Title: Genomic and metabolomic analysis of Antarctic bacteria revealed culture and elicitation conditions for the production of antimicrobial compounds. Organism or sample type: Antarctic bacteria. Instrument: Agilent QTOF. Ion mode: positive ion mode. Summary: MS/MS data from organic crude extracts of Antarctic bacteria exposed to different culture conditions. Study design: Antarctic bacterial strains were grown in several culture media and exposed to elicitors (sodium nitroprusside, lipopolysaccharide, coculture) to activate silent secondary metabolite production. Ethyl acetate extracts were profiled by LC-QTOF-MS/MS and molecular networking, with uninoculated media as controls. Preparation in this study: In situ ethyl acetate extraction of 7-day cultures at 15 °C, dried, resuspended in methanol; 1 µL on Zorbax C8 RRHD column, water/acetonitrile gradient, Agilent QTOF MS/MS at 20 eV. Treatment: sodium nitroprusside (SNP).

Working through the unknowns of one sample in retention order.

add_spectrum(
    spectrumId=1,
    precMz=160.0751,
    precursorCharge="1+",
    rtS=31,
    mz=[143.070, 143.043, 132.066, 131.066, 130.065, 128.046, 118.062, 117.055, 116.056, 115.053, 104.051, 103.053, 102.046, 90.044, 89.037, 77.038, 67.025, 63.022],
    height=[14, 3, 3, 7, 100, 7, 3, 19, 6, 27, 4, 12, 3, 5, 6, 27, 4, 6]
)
Losses from the precursor: CH2O to 130.065, CH3NO to 115.053. [M+H]+ of C10H9NO; best candidate, uncertain: quinolin-4-ylmethanol, OCc1ccnc2ccccc12. This scan alone may not settle the call. Confidence 0.64.
Ranked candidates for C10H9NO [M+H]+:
0.64 quinolin-4-ylmethanol, OCc1ccnc2ccccc12
0.36 not listed

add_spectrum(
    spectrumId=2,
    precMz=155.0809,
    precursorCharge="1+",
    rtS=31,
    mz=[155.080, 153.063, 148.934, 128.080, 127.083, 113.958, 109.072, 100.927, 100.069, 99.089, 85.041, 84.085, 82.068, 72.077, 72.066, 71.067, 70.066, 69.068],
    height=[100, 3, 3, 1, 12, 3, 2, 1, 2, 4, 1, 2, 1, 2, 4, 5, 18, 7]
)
Main product ions: 70.066 C4H8N+, 69.068 C5H9+. Likely formula C7H10N2O2 ([M+H]+, ion C7H11N2O2+).

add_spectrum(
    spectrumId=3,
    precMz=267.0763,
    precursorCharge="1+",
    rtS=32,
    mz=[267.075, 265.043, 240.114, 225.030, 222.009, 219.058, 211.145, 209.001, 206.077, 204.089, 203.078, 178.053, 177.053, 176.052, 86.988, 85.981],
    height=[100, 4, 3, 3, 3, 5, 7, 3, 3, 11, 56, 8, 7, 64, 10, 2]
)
Best ion formula, uncertain: C10H16N2NaO3S+. This scan alone may not settle the call. Confidence 0.69.
Ranked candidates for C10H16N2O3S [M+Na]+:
0.26 Cyclo(L-Pro-OMet), C[S+]([O-])CCC1NC(=O)C2CCCN2C1=O
0.74 not listed

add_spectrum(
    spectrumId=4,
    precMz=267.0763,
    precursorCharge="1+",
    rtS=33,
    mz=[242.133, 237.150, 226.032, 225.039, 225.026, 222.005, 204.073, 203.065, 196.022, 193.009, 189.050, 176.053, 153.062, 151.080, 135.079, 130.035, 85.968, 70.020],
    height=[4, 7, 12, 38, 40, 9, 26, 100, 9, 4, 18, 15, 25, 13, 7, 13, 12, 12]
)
Best ion formula, uncertain: C10H16N2NaO3S+. This scan alone may not settle the call. Some main peaks are unassigned, so the spectrum may be mixed.

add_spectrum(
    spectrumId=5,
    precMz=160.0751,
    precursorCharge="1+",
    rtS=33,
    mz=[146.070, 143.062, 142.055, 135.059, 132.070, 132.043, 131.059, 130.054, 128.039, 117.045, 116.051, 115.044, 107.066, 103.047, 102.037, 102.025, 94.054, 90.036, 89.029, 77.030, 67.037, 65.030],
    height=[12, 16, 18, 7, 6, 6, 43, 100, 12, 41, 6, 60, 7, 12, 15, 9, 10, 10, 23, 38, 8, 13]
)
Ion formula C10H10NO+; adduct and structure open. This scan alone may not settle the call. Some main peaks are unassigned, so the spectrum may be mixed.

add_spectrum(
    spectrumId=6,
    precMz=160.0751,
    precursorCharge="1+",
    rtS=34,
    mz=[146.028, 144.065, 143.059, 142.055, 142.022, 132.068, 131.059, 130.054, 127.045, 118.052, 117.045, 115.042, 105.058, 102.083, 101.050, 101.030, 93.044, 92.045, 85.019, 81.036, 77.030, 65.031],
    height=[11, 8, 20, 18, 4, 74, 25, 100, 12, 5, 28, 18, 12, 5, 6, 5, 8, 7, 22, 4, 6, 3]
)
Ion formula C10H10NO+; adduct and structure open. This scan alone may not settle the call. Some main peaks are unassigned, so the spectrum may be mixed.

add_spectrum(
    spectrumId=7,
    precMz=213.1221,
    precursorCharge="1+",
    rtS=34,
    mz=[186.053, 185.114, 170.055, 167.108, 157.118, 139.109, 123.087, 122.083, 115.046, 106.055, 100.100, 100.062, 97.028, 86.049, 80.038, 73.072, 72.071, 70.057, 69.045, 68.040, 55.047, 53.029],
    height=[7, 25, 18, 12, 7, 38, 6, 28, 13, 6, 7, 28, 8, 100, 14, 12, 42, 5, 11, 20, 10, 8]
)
Best ion formula, uncertain: C10H17N2O3+. This scan alone may not settle the call.

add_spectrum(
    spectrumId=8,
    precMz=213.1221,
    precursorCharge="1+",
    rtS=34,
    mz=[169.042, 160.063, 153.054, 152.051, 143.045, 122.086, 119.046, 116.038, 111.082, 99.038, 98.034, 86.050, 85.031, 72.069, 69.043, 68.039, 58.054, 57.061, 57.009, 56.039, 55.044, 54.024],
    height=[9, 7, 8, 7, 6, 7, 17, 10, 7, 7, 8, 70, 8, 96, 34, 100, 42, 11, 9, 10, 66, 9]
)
Best ion formula, uncertain: C10H17N2O3+. This scan alone may not settle the call. Some main peaks are unassigned, so the spectrum may be mixed.
